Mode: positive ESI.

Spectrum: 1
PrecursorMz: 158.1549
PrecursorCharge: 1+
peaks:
  57.0679: 0.162
  58.0656: 0.532  # C3H8N+
  69.9809: 0.094
  83.0828: 0.097
  84.9590: 0.048
  86.0607: 0.171  # C4H8NO+
  86.0808: 0.023
  102.0911: 0.174  # C5H12NO+
  113.0069: 0.031
  121.9515: 0.037
  123.1205: 0.065
  158.1532: 1.000  # precursor
ID: Likely 2,2,6,6-Tetramethyl-4-piperidinol, CC1(C)CC(O)CC(C)(C)N1 (C9H19NO, [M+H]+). This scan alone may not settle the call. Confidence 0.72. Elutes at 2.3 min.
Candidates for C9H19NO [M+H]+, with the chance of each: 2,2,6,6-Tetramethyl-4-piperidinol, CC1(C)CC(O)CC(C)(C)N1 (72%); other (28%)

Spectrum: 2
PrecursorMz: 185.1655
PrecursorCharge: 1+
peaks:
  58.0654: 0.520  # C3H8N+
  74.9286: 0.095
  81.0715: 0.065
  84.9593: 0.038
  88.9531: 0.106
  94.0664: 0.146
  95.0502: 0.035
  112.0755: 0.732  # C6H10NO+
  120.9530: 0.226
  122.9703: 0.055
  123.1163: 0.763  # C9H15+
  123.1381: 0.138
  124.0056: 0.049
  124.9067: 0.089
  124.9745: 0.100
  134.8948: 0.070
  136.9830: 0.198
  138.9370: 0.041
  139.0737: 0.117
  139.0875: 0.119
  140.9933: 0.079
  148.9498: 0.121
  154.9454: 0.081
  154.9955: 0.043
  158.8997: 0.086
  166.9556: 0.130
  168.1397: 0.093
  185.1645: 1.000  # precursor
ID: Composition C10H21N2O+; not identified further. This scan alone may not settle the call. Confidence 0.98. Elutes at 2.7 min.

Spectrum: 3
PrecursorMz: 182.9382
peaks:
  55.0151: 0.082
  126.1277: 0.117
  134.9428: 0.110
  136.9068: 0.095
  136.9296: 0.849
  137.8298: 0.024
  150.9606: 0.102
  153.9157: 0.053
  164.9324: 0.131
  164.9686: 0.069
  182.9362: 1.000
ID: Likely inorganic or metal-containing ion. Confidence 0.65. Elutes at 2.3 min.

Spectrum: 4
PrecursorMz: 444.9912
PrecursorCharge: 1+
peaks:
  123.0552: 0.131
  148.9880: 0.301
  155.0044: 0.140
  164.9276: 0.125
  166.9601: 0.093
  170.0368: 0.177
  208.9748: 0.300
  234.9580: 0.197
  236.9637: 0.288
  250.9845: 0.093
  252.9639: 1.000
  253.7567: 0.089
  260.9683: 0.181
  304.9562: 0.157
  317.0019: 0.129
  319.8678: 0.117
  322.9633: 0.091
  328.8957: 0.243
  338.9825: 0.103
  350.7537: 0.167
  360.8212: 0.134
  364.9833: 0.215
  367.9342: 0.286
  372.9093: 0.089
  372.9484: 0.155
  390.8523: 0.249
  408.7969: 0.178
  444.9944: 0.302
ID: Likely inorganic or metal-containing ion. Confidence 0.65. Elutes at 2.4 min.

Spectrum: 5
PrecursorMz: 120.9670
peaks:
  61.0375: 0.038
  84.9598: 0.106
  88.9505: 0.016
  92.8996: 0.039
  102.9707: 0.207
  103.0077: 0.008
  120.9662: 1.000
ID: Likely inorganic or metal-containing ion. Confidence 0.80. Elutes at 2.4 min.

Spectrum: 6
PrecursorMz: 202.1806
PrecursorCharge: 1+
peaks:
  57.0698: 0.032
  62.0595: 0.214  # C2H8NO+
  85.0648: 0.161  # C5H9O+
  100.0770: 0.085
  102.0919: 1.000  # C5H12NO+
  110.0364: 0.064
  111.9613: 0.096
  138.9625: 0.033
  155.8997: 0.040
  202.1806: 0.661  # precursor
ID: Likely 4-Hydroxy-1-(2-hydroxyethyl)-2,2,6,6-tetramethylpiperidine, CC1(C)CC(O)CC(C)(C)N1CCO (C11H23NO2, [M+H]+). Likely class: Piperidines. Confidence 0.76. Elutes at 2.4 min.
Candidates for C11H23NO2 [M+H]+, with the chance of each: 4-Hydroxy-1-(2-hydroxyethyl)-2,2,6,6-tetramethylpiperidine, CC1(C)CC(O)CC(C)(C)N1CCO (76%); 1-(2-hydroxyethyl)-2,2,5,6-tetramethylpiperidin-4-ol, CC1C(O)CC(C)(C)N(CCO)C1C (4%); 1-(2-hydroxyethyl)-2,2,5,5-tetramethylpiperidin-4-ol, CC1(C)CN(CCO)C(C)(C)CC1O (4%); other (16%)

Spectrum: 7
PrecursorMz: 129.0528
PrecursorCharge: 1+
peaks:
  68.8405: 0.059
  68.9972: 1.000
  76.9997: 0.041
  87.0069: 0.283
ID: Tentative composition C4H10NaO3+. Elutes at 2.3 min.

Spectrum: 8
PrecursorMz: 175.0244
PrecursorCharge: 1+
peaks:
  56.9651: 0.128
  61.0274: 0.060  # C2H5O2+
  67.0180: 0.033
  68.9974: 1.000  # C3HO2+
  69.0292: 0.022
  70.0674: 0.047
  84.9602: 0.250
  87.0091: 0.082
  100.9914: 0.226
  108.9445: 0.065
  111.0083: 0.688  # C5H3O3+
  115.0025: 0.071  # C4H3O4+
  120.9558: 0.065
  128.9861: 0.280
  129.0199: 0.187
  138.9340: 0.029
  138.9471: 0.033
  139.0034: 0.619
  142.9494: 0.075
  157.0123: 0.068  # C6H5O5+
ID: Ion C6H7O6+, likely [M+H]+ of C6H6O6; structure open. This scan alone may not settle the call. Confidence 0.82. Elutes at 2.3 min.

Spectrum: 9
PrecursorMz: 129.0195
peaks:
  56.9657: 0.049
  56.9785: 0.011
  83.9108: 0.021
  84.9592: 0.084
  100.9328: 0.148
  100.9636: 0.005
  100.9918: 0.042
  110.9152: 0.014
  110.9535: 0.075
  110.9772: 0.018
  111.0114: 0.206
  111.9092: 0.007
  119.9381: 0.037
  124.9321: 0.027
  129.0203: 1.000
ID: Likely inorganic or metal-containing ion. Confidence 0.65. Elutes at 2.3 min.

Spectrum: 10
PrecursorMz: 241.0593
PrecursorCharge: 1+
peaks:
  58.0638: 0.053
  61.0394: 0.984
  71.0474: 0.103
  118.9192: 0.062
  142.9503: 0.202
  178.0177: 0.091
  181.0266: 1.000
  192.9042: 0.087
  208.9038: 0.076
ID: Ranked ion formulas (unconfirmed): C6H14N2O6P+ (score 0.13, explains 44%). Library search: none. Elutes at 2.7 min.

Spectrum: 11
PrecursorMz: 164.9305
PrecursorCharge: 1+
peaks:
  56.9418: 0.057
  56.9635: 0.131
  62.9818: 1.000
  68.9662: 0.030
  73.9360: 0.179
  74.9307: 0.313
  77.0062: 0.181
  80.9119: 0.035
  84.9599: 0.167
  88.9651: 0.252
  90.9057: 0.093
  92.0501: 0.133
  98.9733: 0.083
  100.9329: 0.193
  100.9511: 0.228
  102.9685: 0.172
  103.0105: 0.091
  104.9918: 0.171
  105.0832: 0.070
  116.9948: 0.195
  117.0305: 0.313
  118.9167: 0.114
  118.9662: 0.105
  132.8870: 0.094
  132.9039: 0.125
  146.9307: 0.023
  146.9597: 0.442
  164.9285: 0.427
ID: Likely inorganic or metal-containing ion. Confidence 0.65. Elutes at 2.7 min.

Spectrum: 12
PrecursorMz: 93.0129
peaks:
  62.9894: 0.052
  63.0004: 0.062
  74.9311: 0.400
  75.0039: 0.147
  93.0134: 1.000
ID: Likely inorganic or metal-containing ion. This scan alone may not settle the call. Confidence 0.78. Elutes at 2.7 min.

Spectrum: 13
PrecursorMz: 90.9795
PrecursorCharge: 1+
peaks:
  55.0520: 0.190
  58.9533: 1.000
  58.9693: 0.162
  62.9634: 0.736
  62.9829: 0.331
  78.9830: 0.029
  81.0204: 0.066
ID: Likely inorganic or metal-containing ion. Confidence 0.80. Elutes at 2.6 min.

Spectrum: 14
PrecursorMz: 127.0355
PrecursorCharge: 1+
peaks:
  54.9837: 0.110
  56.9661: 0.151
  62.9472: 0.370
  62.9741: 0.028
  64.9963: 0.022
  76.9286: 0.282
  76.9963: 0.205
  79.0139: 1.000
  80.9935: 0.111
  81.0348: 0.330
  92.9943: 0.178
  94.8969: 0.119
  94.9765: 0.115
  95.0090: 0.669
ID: Probably not a sample metabolite as such: magnesium adduct ion, MgC3H7N2O2+. This scan alone may not settle the call. Confidence 0.69. Elutes at 2.5 min.

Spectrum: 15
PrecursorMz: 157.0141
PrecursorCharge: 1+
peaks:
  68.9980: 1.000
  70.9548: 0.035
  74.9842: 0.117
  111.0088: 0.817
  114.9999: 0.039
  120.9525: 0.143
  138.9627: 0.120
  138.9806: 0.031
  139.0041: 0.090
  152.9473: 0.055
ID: Composition C6H5O5+; not identified further. This scan alone may not settle the call. Elutes at 2.4 min.

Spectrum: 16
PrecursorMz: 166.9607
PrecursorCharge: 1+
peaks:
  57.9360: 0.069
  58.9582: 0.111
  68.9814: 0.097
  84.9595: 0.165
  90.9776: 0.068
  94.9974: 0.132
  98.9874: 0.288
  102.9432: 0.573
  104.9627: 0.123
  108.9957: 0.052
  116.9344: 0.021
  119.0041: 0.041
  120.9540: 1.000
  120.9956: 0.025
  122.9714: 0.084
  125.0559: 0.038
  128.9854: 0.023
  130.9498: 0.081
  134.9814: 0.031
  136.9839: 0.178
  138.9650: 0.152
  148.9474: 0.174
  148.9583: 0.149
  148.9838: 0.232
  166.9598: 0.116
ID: Likely inorganic or metal-containing ion. Confidence 0.65. Elutes at 2.6 min.

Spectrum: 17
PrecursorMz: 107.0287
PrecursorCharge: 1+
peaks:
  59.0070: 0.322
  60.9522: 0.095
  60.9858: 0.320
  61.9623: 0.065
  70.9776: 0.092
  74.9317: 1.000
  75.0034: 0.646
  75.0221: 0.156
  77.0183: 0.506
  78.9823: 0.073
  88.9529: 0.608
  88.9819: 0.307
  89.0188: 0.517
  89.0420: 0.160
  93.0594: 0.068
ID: Mass differences fit H2O to 89.0188, CH2O to 77.0183, C2H6O to 60.9858. No confident formula. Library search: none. Elutes at 2.5 min.

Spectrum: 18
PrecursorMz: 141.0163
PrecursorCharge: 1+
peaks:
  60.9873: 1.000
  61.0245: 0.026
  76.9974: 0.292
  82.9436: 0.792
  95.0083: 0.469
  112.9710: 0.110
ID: Likely inorganic or metal-containing ion. Confidence 0.65. Elutes at 2.7 min.

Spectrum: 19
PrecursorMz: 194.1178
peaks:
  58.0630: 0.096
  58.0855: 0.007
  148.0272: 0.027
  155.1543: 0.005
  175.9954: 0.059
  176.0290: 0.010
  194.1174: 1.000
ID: Tentative composition C11H16NO2+. Elutes at 2.5 min.

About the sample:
Source: Mus musculus
Mass spectrometer: 6545 Q-TOF LC/MS
Material: bronchoalveolar lavage fluid
Extract: chloroform-methanol-water (1:3:1)
Treatment: ARDS, engineered EVs (IL4)
Latitude and longitude as deposited: 40.00 N, 83.02 W
Health: ARDS
Data set: Untargeted metabolomics of mice BALF (treatment of ARDS with EVs) (POS mode 1E4 1E3)
